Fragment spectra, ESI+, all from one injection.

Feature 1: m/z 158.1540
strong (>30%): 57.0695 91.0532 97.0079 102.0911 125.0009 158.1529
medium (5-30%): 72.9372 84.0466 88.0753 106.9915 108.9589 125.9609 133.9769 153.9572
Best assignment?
Tentative composition C9H20NO+. Much of the strong signal is not assigned to this ion. Retention time: 485 s.

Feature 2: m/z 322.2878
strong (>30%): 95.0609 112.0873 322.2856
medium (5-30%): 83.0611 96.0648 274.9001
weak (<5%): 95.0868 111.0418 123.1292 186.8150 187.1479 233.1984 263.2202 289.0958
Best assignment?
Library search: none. Formula: undetermined. Fragments with one fitting formula: 95.0609 C5H7N2+, 83.0611 C4H7N2+. Retention time: 503 s.

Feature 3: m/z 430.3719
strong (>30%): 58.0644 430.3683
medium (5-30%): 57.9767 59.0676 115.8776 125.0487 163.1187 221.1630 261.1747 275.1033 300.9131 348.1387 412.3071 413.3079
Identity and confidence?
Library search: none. Formula: undetermined. Fragments with one fitting formula: 58.0644 C3H8N+. Retention time: 489 s.

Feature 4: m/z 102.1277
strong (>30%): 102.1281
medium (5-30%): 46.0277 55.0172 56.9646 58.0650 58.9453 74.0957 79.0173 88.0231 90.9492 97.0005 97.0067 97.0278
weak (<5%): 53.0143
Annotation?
C6H16N+; most likely C6H15N as [M+H]+. No structure assigned. Retention time: 495 s.

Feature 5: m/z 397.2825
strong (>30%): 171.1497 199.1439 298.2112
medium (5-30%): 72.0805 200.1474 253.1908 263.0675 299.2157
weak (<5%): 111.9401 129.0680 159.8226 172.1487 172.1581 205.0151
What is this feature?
Tentative composition C20H37N4O4+. (p = 0.78). Retention time: 487 s.
Peak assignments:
- 72.0805 = C4H10N+
- 171.1497 = C9H19N2O+
- 199.1439 = C10H19N2O2+
- 253.1908 = C14H25N2O2+
- 298.2112 = C15H28N3O3+

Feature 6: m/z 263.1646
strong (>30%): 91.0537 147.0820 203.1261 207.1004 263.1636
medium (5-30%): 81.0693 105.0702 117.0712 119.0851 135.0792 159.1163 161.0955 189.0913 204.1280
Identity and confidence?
Tentative composition C16H23O3+. A better scan would help confirm this. (p = 0.80). Retention time: 480 s.
Peak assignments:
- 81.0693 = C6H9+
- 91.0537 = C7H7+
- 105.0702 = C8H9+
- 119.0851 = C9H11+
- 159.1163 = C12H15+
- 161.0955 = C11H13O+
- 189.0913 = C12H13O2+
- 207.1004 = C12H15O3+
- 263.1636 = C16H23O3+ (precursor)

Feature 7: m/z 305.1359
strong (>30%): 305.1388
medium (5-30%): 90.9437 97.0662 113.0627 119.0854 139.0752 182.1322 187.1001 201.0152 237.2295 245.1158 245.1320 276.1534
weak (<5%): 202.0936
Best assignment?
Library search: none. Formula: undetermined. Mass differences fit C2H4O2 to 245.1158. Fragments with one fitting formula: 119.0854 C9H11+. Retention time: 482 s.

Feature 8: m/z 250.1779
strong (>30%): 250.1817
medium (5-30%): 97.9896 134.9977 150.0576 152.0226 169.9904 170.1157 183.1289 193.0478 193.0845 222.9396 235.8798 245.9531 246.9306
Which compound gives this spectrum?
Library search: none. Formula: undetermined. Retention time: 491 s.

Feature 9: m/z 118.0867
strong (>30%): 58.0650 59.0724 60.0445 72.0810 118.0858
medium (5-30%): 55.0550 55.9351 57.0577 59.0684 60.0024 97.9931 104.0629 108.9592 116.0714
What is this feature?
Tentative composition C5H12NO2+. (p = 0.86). Retention time: 493 s.
Peak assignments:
- 55.0550 = C4H7+
- 58.0650 = C3H8N+
- 60.0445 = C2H6NO+
- 72.0810 = C4H10N+
- 118.0858 = C5H12NO2+ (precursor)

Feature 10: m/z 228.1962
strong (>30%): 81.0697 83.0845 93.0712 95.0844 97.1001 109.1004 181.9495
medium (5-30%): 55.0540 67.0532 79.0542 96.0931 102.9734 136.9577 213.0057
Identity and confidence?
Tentative composition C13H26NO2+. Much of the strong signal is not assigned to this ion. Retention time: 488 s.

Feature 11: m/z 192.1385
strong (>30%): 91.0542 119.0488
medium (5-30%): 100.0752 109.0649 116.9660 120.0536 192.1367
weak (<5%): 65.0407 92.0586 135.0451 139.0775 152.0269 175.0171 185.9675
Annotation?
Composition C12H18NO+; not identified further. Likely class: Benzene and substituted derivatives. A better scan would help confirm this. (p = 0.97). Retention time: 482 s.
Peak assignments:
- 91.0542 = C7H7+
- 100.0752 = C5H10NO+
- 109.0649 = C7H9O+
- 119.0488 = C8H7O+
- 192.1367 = C12H18NO+ (precursor)

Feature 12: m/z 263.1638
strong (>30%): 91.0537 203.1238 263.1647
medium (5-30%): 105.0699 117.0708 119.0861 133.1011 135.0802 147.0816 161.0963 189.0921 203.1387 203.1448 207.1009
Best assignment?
Composition C16H23O3+; not identified further. A better scan would help confirm this. Retention time: 481 s.

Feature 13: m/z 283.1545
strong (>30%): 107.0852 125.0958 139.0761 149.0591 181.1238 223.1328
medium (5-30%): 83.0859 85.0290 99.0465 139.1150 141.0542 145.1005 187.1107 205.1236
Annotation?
C15H23O5+; most likely C15H22O5 as [M+H]+. No structure assigned. (p = 0.87). Retention time: 482 s.
Peak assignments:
- 83.0859 = C6H11+
- 85.0290 = C4H5O2+
- 107.0852 = C8H11+
- 125.0958 = C8H13O+
- 139.0761 = C8H11O2+
- 141.0542 = C7H9O3+
- 145.1005 = C11H13+
- 149.0591 = C9H9O2+
- 187.1107 = C13H15O+
- 223.1328 = C13H19O3+

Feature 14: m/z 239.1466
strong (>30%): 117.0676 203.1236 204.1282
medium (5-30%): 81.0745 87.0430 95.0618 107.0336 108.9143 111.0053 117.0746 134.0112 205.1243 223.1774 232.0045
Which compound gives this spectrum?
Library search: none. Formula: undetermined. Fragments with one fitting formula: 107.0336 C3H7O4+. Retention time: 499 s.

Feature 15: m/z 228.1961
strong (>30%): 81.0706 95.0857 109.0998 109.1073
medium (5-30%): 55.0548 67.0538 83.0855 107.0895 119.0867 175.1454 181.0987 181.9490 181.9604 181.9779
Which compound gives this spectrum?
Composition C13H26NO2+; not identified further. Retention time: 505 s.

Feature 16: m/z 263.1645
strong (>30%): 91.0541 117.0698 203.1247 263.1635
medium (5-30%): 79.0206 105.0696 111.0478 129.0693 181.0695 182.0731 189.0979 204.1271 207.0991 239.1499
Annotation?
Tentative composition C16H23O3+. Retention time: 500 s.

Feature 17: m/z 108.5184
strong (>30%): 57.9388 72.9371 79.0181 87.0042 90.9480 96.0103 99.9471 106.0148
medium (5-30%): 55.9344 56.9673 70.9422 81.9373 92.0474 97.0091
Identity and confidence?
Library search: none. Formula: undetermined. Retention time: 502 s.

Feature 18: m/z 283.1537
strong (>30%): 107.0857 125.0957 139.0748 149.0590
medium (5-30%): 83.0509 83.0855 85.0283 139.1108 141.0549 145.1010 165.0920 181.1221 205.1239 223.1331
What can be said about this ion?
C15H23O5+; most likely C15H22O5 as [M+H]+. No structure assigned. (p = 0.87). Retention time: 483 s.
Peak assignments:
- 83.0855 = C6H11+
- 85.0283 = C4H5O2+
- 107.0857 = C8H11+
- 125.0957 = C8H13O+
- 139.0748 = C8H11O2+
- 139.1108 = C9H15O+
- 141.0549 = C7H9O3+
- 145.1010 = C11H13+
- 149.0590 = C9H9O2+
- 181.1221 = C11H17O2+
- 223.1331 = C13H19O3+

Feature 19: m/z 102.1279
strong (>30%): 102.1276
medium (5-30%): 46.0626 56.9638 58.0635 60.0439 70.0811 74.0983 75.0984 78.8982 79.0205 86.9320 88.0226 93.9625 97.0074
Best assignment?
Composition C6H16N+; not identified further. A better scan would help confirm this. Much of the strong signal is not assigned to this ion. Retention time: 487 s.

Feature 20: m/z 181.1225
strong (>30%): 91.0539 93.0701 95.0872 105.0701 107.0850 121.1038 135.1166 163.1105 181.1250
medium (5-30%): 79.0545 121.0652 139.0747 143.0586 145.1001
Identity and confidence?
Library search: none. Ranked ion formulas (unconfirmed): C11H17O2+ (score 0.86, explains 52%). If C11H17O2+: main product ions: 139.0747 C8H11O2+, 135.1166 C10H15+, 121.0652 C8H9O+, 107.0850 C8H11+, 105.0701 C8H9+, 93.0701 C7H9+, 91.0539 C7H7+, 79.0545 C6H7+. Mass differences fit C3H6 to 139.0747, CH2O2 to 135.1166. Retention time: 481 s.

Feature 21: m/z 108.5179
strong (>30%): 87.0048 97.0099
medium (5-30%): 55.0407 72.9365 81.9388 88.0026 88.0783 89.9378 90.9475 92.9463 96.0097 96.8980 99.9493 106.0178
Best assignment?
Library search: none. Formula: undetermined. Retention time: 499 s.

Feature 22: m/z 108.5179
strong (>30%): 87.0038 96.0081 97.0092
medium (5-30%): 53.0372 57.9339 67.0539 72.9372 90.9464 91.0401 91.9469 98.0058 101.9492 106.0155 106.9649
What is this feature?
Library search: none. Formula: undetermined. Retention time: 492 s.

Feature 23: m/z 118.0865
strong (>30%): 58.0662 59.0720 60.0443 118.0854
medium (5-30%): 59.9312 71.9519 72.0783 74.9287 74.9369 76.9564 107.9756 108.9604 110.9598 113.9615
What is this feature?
Composition C5H12NO2+; not identified further. Retention time: 504 s.

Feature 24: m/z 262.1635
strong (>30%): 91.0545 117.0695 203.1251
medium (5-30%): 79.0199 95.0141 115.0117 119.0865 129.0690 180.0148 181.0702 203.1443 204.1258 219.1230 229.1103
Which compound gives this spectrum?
Tentative composition C12H24NO5+. This spectrum alone may not be enough to confirm it. Much of the strong signal is not assigned to this ion. Retention time: 498 s.

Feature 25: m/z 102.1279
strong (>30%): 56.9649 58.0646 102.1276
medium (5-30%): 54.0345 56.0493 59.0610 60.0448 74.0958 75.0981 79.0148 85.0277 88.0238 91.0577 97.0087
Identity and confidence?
[M+H]+ of C6H15N; best candidate, uncertain: Triethylamine, CCN(CC)CC. Retention time: 496 s.

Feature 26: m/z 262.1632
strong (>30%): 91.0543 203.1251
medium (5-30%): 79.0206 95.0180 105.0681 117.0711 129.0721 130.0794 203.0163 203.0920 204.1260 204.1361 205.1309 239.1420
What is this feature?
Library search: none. Formula: undetermined. Fragments with one fitting formula: 91.0543 C7H7+. Retention time: 494 s.

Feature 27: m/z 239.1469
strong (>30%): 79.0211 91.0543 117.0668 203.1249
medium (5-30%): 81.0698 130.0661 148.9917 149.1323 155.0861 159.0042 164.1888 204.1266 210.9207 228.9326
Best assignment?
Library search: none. Formula: undetermined. Fragments with one fitting formula: 149.1323 C11H17+, 91.0543 C7H7+, 81.0698 C6H9+. Retention time: 501 s.

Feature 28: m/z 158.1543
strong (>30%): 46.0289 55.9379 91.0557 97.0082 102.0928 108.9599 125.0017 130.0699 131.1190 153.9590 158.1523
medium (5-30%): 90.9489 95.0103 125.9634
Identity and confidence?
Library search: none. Formula: undetermined. Mass differences fit C4H8 to 102.0928. Retention time: 486 s.

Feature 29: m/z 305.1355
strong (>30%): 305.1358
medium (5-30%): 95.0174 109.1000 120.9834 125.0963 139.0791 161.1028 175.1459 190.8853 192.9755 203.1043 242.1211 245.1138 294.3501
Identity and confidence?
Composition C15H22NaO5+; not identified further. Retention time: 483 s.

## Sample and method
Organism or sample type: Dictyotales
Mass spectrometer: UHPLC-ESI-MS qTof
Study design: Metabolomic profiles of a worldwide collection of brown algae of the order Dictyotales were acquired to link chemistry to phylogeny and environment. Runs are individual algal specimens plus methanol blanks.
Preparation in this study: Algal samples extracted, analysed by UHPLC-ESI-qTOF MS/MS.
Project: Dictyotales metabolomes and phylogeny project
Keywords: Dictyotales, Biogeography, Chemotaxonomy, Phylogeny
